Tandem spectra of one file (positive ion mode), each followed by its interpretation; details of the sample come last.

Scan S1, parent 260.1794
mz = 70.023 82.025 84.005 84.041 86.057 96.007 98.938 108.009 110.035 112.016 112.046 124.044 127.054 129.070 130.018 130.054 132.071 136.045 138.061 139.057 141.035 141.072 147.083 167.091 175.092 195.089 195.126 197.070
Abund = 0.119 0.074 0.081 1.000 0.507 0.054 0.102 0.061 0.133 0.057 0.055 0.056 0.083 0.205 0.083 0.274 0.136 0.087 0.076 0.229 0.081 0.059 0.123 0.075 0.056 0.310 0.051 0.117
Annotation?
Formula: undetermined. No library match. RT 0.4 min.

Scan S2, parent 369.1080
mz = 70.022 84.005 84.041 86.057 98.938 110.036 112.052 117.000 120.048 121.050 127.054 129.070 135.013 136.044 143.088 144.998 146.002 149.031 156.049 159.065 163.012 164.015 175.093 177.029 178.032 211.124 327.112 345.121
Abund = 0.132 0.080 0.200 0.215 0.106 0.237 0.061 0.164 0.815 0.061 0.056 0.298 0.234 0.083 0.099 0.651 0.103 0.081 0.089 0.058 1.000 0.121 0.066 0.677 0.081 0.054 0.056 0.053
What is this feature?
By mass alone: 127.054 C10H7+. Formula: undetermined. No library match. RT 2.6 min.

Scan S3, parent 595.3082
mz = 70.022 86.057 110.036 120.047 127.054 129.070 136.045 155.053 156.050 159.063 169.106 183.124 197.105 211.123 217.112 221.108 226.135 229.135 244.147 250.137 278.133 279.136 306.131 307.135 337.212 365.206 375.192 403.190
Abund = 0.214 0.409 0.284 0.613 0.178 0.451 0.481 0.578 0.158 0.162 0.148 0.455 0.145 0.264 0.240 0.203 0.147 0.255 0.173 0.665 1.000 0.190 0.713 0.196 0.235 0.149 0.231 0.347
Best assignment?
By mass alone: 127.054 C10H7+. Formula: undetermined. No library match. RT 3.1 min.

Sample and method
Organism or sample type: Paenibacillus
Mass spectrometer: impact HD
Preparation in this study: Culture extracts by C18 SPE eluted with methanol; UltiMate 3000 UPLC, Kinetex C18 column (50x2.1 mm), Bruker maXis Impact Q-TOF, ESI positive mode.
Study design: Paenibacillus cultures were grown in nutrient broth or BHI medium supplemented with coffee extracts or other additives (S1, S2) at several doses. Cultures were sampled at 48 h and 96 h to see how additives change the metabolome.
Treatment: coffee extract
Material: bacterial culture extract
Time: 96 h
Medium: Nutrient Broth
Project: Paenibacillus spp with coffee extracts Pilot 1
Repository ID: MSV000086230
